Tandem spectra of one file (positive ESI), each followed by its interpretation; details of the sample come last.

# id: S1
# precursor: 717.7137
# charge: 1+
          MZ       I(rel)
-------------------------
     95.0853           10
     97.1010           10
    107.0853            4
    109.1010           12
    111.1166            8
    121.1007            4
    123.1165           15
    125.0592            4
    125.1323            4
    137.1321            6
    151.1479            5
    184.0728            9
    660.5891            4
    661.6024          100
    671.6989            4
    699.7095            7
Fragments with one fitting formula: 137.1321 C10H17+, 123.1165 C9H15+, 111.1166 C8H15+, 109.1010 C8H13+, 97.1010 C7H13+, 95.0853 C7H11+. No formula scored well. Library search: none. RT = 4100 s

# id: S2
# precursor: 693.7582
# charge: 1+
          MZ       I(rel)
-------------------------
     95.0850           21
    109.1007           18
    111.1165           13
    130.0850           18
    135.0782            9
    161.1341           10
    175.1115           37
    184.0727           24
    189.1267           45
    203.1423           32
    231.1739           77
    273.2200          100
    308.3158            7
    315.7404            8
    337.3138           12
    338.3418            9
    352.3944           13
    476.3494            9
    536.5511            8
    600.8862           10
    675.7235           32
Fragments with one fitting formula: 111.1165 C8H15+, 109.1007 C8H13+, 95.0850 C7H11+. Candidate ion formulas, none certain: C46H97N2O+ (score 0.14, explains 67%). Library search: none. RT = 4121 s

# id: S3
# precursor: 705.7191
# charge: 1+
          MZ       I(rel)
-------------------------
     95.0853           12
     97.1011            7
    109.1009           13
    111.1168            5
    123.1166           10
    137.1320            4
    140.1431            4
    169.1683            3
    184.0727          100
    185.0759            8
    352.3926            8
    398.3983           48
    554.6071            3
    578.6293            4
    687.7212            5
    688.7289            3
Fragments with one fitting formula: 123.1166 C9H15+, 111.1168 C8H15+, 109.1009 C8H13+, 97.1011 C7H13+, 95.0853 C7H11+. No formula scored well. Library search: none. RT = 4112 s

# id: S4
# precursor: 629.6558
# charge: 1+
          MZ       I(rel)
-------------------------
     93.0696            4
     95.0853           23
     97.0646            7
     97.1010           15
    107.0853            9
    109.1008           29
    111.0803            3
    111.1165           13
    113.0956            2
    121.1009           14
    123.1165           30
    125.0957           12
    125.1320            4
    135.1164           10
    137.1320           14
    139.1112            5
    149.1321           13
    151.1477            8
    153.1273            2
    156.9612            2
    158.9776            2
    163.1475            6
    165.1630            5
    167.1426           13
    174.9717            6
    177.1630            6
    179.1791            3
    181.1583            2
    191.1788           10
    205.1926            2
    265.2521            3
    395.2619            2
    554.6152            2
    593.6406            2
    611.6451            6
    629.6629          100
Best ion formula, uncertain: C44H85O+. RT = 4121 s.
Assigned peaks: 629.6629 = C44H85O+ precursor; 611.6451 = C44H83+ (loss of H2O); 265.2521 = C18H33O+; 191.1788 = C14H23+; 181.1583 = C12H21O+; 179.1791 = C13H23+; 177.1630 = C13H21+; 167.1426 = C11H19O+; 165.1630 = C12H21+; 163.1475 = C12H19+; 153.1273 = C10H17O+; 151.1477 = C11H19+; 149.1321 = C11H17+; 139.1112 = C9H15O+; 137.1320 = C10H17+; 135.1164 = C10H15+; 125.1320 = C9H17+; 125.0957 = C8H13O+; 123.1165 = C9H15+; 121.1009 = C9H13+; 113.0956 = C7H13O+; 111.1165 = C8H15+; 111.0803 = C7H11O+; 109.1008 = C8H13+; 107.0853 = C8H11+; 97.1010 = C7H13+; 97.0646 = C6H9O+; 95.0853 = C7H11+; 93.0696 = C7H9+

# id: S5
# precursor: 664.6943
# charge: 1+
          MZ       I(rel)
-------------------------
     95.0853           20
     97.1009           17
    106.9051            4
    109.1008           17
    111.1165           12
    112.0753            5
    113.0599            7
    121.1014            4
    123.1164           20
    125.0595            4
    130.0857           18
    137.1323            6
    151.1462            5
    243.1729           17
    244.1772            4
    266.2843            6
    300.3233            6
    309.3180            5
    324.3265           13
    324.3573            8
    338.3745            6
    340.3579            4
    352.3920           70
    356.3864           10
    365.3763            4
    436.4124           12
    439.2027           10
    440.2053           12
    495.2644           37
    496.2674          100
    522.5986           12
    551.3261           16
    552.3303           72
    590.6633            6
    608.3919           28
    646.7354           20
Best ion formula, uncertain: C44H90NO2+. This scan alone may not settle the call. RT = 4100 s

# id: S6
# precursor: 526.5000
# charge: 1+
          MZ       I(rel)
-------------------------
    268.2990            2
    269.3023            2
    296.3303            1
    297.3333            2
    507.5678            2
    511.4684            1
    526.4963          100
Likely inorganic or metal-containing ion. This scan alone may not settle the call. RT = 4097 s

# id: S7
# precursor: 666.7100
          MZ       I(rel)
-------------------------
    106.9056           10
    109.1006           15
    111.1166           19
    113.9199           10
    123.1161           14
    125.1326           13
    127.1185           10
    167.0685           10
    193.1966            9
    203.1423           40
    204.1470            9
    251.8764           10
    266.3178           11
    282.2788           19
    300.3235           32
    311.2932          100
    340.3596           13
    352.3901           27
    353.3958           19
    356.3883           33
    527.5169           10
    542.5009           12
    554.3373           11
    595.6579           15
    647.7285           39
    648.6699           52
Best ion formula, uncertain: C44H92NO2+. RT = 4108 s.
Assigned peaks: 356.3883 = C23H50NO+; 352.3901 = C24H50N+; 311.2932 = C20H39O2+; 300.3235 = C19H42NO+; 282.2788 = C18H36NO+; 125.1326 = C9H17+; 123.1161 = C9H15+; 111.1166 = C8H15+; 109.1006 = C8H13+

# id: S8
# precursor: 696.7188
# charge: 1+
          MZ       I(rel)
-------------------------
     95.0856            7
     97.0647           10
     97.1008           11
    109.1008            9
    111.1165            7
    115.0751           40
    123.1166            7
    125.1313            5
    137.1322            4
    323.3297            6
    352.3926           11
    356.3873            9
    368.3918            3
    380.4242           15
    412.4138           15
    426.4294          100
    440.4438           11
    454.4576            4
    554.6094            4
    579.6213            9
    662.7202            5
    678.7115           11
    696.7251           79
Mass differences fit H2O to 678.7115. Candidate ion formulas, none certain: C45H94NO3+ (score 0.76, explains 93%). Top candidate: [M+H]+ of C45H93NO3. If C45H94NO3+: fragment formulas: 678.7115 C45H92NO2+, 440.4438 C28H58NO2+, 426.4294 C27H56NO2+, 412.4138 C26H54NO2+, 380.4242 C26H54N+, 356.3873 C23H50NO+, 352.3926 C24H50N+, 323.3297 C22H43O+, 137.1322 C10H17+, 125.1313 C9H17+, 123.1166 C9H15+, 115.0751 C6H11O2+, 111.1165 C8H15+, 109.1008 C8H13+, 97.1008 C7H13+, 97.0647 C6H9O+, 95.0856 C7H11+. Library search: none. RT = 4112 s

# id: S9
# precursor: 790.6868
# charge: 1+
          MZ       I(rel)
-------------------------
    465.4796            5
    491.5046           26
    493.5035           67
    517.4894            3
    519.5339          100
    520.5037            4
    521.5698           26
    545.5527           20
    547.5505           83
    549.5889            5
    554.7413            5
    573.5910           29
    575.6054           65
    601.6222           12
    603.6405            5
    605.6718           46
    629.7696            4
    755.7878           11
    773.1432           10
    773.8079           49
Best ion formula, uncertain: C49H92NO6+. RT = 4104 s

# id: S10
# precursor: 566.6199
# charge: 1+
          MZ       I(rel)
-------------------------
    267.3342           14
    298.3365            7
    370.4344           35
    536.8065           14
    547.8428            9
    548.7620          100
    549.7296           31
Likely inorganic or metal-containing ion. This scan alone may not settle the call. RT = 4104 s

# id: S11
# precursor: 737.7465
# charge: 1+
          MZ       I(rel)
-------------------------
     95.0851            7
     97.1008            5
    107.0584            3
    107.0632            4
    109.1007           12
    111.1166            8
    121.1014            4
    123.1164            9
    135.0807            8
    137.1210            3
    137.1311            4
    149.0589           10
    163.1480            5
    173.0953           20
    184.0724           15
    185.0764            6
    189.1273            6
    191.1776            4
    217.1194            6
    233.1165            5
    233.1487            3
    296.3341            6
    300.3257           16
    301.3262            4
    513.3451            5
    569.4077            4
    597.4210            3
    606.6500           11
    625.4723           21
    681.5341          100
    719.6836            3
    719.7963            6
Fragments with one fitting formula: 163.1480 C12H19+, 135.0807 C9H11O+, 123.1164 C9H15+, 111.1166 C8H15+, 109.1007 C8H13+, 97.1008 C7H13+, 95.0851 C7H11+. No formula scored well. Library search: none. RT = 4123 s

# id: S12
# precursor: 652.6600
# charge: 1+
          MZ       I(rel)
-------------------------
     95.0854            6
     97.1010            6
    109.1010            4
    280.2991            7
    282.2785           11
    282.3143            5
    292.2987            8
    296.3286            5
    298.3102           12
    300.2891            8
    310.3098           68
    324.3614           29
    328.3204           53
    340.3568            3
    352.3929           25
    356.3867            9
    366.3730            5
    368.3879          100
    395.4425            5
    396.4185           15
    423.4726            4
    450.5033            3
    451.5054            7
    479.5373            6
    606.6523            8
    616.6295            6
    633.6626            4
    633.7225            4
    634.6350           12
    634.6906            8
Likely the lipid Cer 42:0;O2 (C42H85NO3, [M+H]+). RT = 4119 s.
Assigned peaks: 606.6523 = C41H84NO+ (loss of CH2O2); 396.4185 = C26H54NO+; 368.3879 = C24H50NO+; 366.3730 = C24H48NO+; 356.3867 = C23H50NO+; 352.3929 = C24H50N+; 328.3204 = C20H42NO2+; 324.3614 = C22H46N+; 310.3098 = C20H40NO+; 300.2891 = C18H38NO2+; 298.3102 = C19H40NO+; 296.3286 = C20H42N+; 292.2987 = C20H38N+; 282.3143 = C19H40N+; 282.2785 = C18H36NO+; 280.2991 = C19H38N+; 109.1010 = C8H13+; 97.1010 = C7H13+; 95.0854 = C7H11+

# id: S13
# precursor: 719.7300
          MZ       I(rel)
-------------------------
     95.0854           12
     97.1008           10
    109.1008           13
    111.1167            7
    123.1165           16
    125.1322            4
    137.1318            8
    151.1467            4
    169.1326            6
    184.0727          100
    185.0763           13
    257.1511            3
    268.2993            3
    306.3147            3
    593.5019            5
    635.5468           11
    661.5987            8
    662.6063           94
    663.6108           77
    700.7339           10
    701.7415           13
Fragments with one fitting formula: 137.1318 C10H17+, 123.1165 C9H15+, 111.1167 C8H15+, 109.1008 C8H13+, 97.1008 C7H13+, 95.0854 C7H11+. No formula scored well. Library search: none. RT = 4109 s

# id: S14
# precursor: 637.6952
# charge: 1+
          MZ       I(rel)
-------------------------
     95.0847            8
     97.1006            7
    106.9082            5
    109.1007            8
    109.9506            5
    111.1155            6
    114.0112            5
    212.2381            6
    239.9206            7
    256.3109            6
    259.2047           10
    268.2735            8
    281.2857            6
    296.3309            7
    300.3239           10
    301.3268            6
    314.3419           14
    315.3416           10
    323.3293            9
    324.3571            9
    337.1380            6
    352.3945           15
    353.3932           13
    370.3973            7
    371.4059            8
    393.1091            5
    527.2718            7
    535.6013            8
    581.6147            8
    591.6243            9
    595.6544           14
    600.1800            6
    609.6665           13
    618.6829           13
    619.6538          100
Mass differences fit C2H4 to 609.6665. Fragments with one fitting formula: 111.1155 C8H15+, 109.1007 C8H13+, 97.1006 C7H13+, 95.0847 C7H11+. No formula scored well. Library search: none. RT = 4113 s

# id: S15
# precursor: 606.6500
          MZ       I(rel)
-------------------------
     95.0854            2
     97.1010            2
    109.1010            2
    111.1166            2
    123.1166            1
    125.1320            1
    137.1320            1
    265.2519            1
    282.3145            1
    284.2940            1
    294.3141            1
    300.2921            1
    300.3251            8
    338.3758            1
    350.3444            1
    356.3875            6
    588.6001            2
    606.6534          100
Candidate ion formulas, none certain: C41H84NO+ (score 0.56, explains 86%). If C41H84NO+: peaks explained: 356.3875 C23H50NO+, 338.3758 C23H48N+, 300.3251 C19H42NO+, 294.3141 C20H40N+, 284.2940 C18H38NO+, 282.3145 C19H40N+, 265.2519 C18H33O+, 137.1320 C10H17+, 125.1320 C9H17+, 123.1166 C9H15+, 111.1166 C8H15+, 109.1010 C8H13+, 97.1010 C7H13+, 95.0854 C7H11+. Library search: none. RT = 4110 s

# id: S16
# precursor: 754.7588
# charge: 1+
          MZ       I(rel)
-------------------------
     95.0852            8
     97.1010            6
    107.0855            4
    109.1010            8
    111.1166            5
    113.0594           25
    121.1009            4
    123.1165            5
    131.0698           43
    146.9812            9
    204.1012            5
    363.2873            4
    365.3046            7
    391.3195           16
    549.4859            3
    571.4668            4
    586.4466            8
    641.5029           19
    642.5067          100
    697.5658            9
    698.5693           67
Fragments with one fitting formula: 109.1010 C8H13+, 97.1010 C7H13+, 95.0852 C7H11+. No formula scored well. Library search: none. RT = 4094 s

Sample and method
Organism: Homo sapiens
Mass spectrometer: LTQ Orbitrap Velos
Preparation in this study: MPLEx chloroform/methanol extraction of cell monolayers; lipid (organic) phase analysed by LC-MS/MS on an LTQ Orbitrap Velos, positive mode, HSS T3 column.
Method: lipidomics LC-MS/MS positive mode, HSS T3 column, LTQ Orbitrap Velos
Time: 36 h
Treatment: mock infection
Material: primary human airway epithelial cells
Data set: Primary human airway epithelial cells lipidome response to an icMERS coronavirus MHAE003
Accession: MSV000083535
